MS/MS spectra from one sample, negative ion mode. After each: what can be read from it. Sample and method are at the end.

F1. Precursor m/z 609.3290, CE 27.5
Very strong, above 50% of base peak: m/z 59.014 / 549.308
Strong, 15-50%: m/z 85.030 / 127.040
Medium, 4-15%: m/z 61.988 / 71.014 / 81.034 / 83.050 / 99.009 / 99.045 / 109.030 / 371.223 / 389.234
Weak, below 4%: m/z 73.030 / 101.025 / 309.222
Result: Tentative composition C32H49O11-.
Annotated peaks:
  m/z 59.014 C2H3O2-
  m/z 71.014 C3H3O2-
  m/z 81.034 C5H5O-
  m/z 83.050 C5H7O-
  m/z 85.030 C4H5O2-
  m/z 99.009 C4H3O3-
  m/z 99.045 C5H7O2-
  m/z 109.030 C6H5O2-
  m/z 127.040 C6H7O3-
  m/z 371.223 C23H31O4-
  m/z 389.234 C23H33O5-
  m/z 549.308 C30H45O9- loss of C2H4O2

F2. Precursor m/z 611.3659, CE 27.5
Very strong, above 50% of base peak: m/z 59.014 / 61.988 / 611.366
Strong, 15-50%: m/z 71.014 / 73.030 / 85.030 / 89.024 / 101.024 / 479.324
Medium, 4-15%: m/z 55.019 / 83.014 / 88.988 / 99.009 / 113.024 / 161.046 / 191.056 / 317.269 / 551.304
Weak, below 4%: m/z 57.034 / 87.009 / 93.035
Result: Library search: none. Tentative formulas, best first: C30H51N4O9- 0.76. If C30H51N4O9-: main product ions: 191.056 C7H11O6-, 113.024 C5H5O3-, 101.024 C4H5O3-, 99.009 C4H3O3-, 89.024 C3H5O3-, 88.988 C2HO4-, 85.030 C4H5O2-, 83.014 C4H3O2-, 73.030 C3H5O2-, 71.014 C3H3O2-, 59.014 C2H3O2-, 55.019 C3H3O-. Precursor loses C5H8O4 to 479.324.

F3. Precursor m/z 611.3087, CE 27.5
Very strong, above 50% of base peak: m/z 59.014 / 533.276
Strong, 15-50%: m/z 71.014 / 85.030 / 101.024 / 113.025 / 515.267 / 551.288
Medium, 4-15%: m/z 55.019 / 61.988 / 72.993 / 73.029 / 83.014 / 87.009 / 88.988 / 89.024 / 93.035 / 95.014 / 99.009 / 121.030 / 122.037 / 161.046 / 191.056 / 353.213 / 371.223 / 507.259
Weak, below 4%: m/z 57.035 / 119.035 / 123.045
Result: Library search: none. Tentative formulas, best first: C31H47O12- 0.21. Precursor loses C2H4O2 to 551.288. Fragments with one fitting formula: 161.046 C6H9O5-, 113.025 C5H5O3-, 101.024 C4H5O3-, 95.014 C5H3O2-, 93.035 C6H5O-, 89.024 C3H5O3-, 85.030 C4H5O2-, 83.014 C4H3O2-, 73.029 C3H5O2-, 72.993 C2HO3-, 71.014 C3H3O2-, 59.014 C2H3O2-.

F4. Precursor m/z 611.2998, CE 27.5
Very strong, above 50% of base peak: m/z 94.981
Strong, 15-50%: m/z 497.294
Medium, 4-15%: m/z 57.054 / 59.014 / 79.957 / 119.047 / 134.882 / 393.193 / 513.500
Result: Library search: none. Tentative formulas, best first: C30H47N2O9S- 0.19. Fragments with one fitting formula: 59.014 C2H3O2-.

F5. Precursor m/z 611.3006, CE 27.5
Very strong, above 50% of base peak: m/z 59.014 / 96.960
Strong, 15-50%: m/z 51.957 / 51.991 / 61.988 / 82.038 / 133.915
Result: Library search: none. Tentative formulas, best first: C30H47N2O9S- 0.13. Fragments with one fitting formula: 59.014 C2H3O2-.

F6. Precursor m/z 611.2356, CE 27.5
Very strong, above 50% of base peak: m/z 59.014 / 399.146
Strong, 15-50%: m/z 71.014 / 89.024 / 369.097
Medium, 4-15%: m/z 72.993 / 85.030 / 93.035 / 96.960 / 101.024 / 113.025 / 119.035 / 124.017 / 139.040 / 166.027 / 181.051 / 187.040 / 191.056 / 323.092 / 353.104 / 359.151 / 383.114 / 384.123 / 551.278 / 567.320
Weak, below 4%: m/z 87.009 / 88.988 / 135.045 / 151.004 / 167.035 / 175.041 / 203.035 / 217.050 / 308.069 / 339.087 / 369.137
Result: [M-H]- of C29H40O14; a weak lead is COc1cc(C(OC)C2COC(c3cc(OC)c(O)c(OC)c3)C2COC2OC(CO)C(O)C(O)C2O)cc(OC)c1O or something close to it.
Chance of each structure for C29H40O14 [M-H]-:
  COc1cc(C(OC)C2COC(c3cc(OC)c(O)c(OC)c3)C2COC2OC(CO)C(O)C(O)C2O)cc(OC)c1O, p=26%
  not listed, p=74%
Annotated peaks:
  m/z 59.014 C2H3O2-
  m/z 71.014 C3H3O2-
  m/z 72.993 C2HO3-
  m/z 85.030 C4H5O2-
  m/z 89.024 C3H5O3-
  m/z 93.035 C6H5O-
  m/z 101.024 C4H5O3-
  m/z 113.025 C5H5O3-
  m/z 119.035 C4H7O4-
  m/z 139.040 C7H7O3-
  m/z 181.051 C9H9O4-
  m/z 187.040 C11H7O3-
  m/z 191.056 C7H11O6-
  m/z 323.092 C19H15O5-
  m/z 359.151 C20H23O6-
  m/z 384.123 C21H20O7-•
  m/z 399.146 C22H23O7-

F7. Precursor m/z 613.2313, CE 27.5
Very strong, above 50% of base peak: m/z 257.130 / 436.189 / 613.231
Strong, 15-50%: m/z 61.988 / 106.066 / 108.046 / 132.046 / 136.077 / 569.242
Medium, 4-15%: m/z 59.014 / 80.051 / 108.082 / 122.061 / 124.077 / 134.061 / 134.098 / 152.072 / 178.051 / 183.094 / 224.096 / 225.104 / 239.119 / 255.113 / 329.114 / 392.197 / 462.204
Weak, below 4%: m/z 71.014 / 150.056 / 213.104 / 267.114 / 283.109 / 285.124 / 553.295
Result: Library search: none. Formula: undetermined. Precursor loses CO2 to 569.242. Fragments with one fitting formula: 152.072 C8H10NO2-, 136.077 C8H10NO-, 124.077 C7H10NO-, 122.061 C7H8NO-, 108.082 C7H10N-, 108.046 C6H6NO-, 106.066 C7H8N-, 80.051 C5H6N-, 59.014 C2H3O2-.

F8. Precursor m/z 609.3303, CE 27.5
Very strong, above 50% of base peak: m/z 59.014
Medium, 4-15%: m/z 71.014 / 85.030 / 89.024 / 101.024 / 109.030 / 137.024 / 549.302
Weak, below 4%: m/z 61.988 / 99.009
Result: Tentative composition C32H49O11-.
Annotated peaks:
  m/z 59.014 C2H3O2-
  m/z 71.014 C3H3O2-
  m/z 85.030 C4H5O2-
  m/z 89.024 C3H5O3-
  m/z 101.024 C4H5O3-
  m/z 109.030 C6H5O2-
  m/z 137.024 C7H5O3-

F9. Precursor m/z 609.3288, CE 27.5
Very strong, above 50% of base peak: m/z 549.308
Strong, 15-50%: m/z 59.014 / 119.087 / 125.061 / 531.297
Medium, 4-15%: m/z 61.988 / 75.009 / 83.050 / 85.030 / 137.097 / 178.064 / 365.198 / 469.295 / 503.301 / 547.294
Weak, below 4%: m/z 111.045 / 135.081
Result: Tentative composition C32H49O11-.
Annotated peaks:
  m/z 59.014 C2H3O2-
  m/z 75.009 C2H3O3-
  m/z 83.050 C5H7O-
  m/z 85.030 C4H5O2-
  m/z 119.087 C9H11-
  m/z 125.061 C7H9O2-
  m/z 137.097 C9H13O-
  m/z 365.198 C20H29O6-
  m/z 469.295 C29H41O5-
  m/z 503.301 C29H43O7-
  m/z 531.297 C30H43O8- loss of C2H6O3
  m/z 549.308 C30H45O9- loss of C2H4O2

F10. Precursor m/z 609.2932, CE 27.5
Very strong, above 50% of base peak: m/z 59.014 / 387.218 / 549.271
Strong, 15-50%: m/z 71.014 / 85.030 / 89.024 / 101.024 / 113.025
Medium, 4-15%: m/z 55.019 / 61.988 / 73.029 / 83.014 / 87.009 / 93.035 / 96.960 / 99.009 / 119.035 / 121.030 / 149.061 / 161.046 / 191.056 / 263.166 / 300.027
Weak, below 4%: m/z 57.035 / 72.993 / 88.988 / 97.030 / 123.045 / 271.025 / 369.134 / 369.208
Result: Tentative composition C31H45O12-.
Annotated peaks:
  m/z 55.019 C3H3O-
  m/z 59.014 C2H3O2-
  m/z 71.014 C3H3O2-
  m/z 73.029 C3H5O2-
  m/z 83.014 C4H3O2-
  m/z 85.030 C4H5O2-
  m/z 87.009 C3H3O3-
  m/z 89.024 C3H5O3-
  m/z 93.035 C6H5O-
  m/z 99.009 C4H3O3-
  m/z 101.024 C4H5O3-
  m/z 113.025 C5H5O3-
  m/z 119.035 C4H7O4-
  m/z 121.030 C7H5O2-
  m/z 149.061 C9H9O2-
  m/z 161.046 C6H9O5-
  m/z 191.056 C7H11O6-
  m/z 263.166 C16H23O3-
  m/z 387.218 C23H31O5-
  m/z 549.271 C29H41O10- loss of C2H4O2

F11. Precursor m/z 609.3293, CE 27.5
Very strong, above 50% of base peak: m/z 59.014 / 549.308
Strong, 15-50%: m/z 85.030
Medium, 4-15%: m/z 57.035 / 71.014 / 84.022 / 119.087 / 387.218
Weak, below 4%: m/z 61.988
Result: Tentative composition C32H49O11-.
Annotated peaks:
  m/z 57.035 C3H5O-
  m/z 59.014 C2H3O2-
  m/z 71.014 C3H3O2-
  m/z 85.030 C4H5O2-
  m/z 119.087 C9H11-
  m/z 387.218 C23H31O5-
  m/z 549.308 C30H45O9- loss of C2H4O2

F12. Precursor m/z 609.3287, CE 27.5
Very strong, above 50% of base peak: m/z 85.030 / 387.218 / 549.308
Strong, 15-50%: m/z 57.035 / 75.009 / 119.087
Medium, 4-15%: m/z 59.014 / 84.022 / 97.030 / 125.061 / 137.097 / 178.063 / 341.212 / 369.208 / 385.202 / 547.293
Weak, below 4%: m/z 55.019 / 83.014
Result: Tentative composition C32H49O11-.
Annotated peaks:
  m/z 57.035 C3H5O-
  m/z 59.014 C2H3O2-
  m/z 75.009 C2H3O3-
  m/z 85.030 C4H5O2-
  m/z 97.030 C5H5O2-
  m/z 119.087 C9H11-
  m/z 125.061 C7H9O2-
  m/z 137.097 C9H13O-
  m/z 178.063 C10H10O3-•
  m/z 341.212 C22H29O3-
  m/z 369.208 C23H29O4-
  m/z 385.202 C23H29O5-
  m/z 387.218 C23H31O5-
  m/z 547.293 C30H43O9- loss of C2H6O2
  m/z 549.308 C30H45O9- loss of C2H4O2

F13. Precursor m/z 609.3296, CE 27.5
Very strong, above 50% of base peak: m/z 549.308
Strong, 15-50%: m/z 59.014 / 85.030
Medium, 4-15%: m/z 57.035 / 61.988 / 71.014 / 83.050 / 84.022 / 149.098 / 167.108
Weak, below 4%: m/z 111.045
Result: Tentative composition C32H49O11-.
Annotated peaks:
  m/z 57.035 C3H5O-
  m/z 59.014 C2H3O2-
  m/z 71.014 C3H3O2-
  m/z 83.050 C5H7O-
  m/z 85.030 C4H5O2-
  m/z 149.098 C10H13O-
  m/z 167.108 C10H15O2-
  m/z 549.308 C30H45O9- loss of C2H4O2

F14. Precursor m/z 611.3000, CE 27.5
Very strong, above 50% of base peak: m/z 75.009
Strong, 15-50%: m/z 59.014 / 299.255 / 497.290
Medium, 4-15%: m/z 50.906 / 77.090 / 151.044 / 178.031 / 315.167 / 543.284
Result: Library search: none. Tentative formulas, best first: C30H47N2O9S- 0.09. Fragments with one fitting formula: 75.009 C2H3O3-, 59.014 C2H3O2-.

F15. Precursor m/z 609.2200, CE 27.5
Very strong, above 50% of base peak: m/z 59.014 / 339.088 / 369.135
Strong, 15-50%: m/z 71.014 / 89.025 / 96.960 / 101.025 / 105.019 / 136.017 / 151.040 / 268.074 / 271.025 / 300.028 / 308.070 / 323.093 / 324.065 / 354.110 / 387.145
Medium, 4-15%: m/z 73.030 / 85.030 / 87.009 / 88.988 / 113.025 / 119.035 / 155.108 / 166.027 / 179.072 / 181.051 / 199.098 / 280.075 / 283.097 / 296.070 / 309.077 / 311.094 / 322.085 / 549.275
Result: Tentative composition C29H37O14-.
Annotated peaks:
  m/z 59.014 C2H3O2-
  m/z 71.014 C3H3O2-
  m/z 73.030 C3H5O2-
  m/z 85.030 C4H5O2-
  m/z 87.009 C3H3O3-
  m/z 88.988 C2HO4-
  m/z 89.025 C3H5O3-
  m/z 101.025 C4H5O3-
  m/z 105.019 C3H5O4-
  m/z 113.025 C5H5O3-
  m/z 119.035 C4H7O4-
  m/z 136.017 C7H4O3-•
  m/z 151.040 C8H7O3-
  m/z 155.108 C9H15O2-
  m/z 166.027 C8H6O4-•
  m/z 179.072 C10H11O3-
  m/z 181.051 C9H9O4-
  m/z 199.098 C10H15O4-
  m/z 268.074 C16H12O4-•
  m/z 280.075 C17H12O4-•
  m/z 283.097 C17H15O4-
  m/z 296.070 C17H12O5-•
  m/z 300.028 C15H8O7-•
  m/z 308.070 C18H12O5-•
  m/z 309.077 C18H13O5-
  m/z 322.085 C19H14O5-•
  m/z 323.093 C19H15O5-
  m/z 324.065 C18H12O6-•
  m/z 339.088 C19H15O6-
  m/z 354.110 C20H18O6-•
  m/z 369.135 C21H21O6-
  m/z 387.145 C21H23O7-

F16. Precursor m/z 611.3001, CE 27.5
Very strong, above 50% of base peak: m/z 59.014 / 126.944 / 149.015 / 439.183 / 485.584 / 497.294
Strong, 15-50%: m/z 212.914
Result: Tentative composition C32H48ClO9-.

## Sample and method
Source given for the study: Crataegus pinnatifida
Acquired on: Q Exactive
Project: Reference metabolome of Crataegus pinnatifida, several tissues, redundant spectra removed
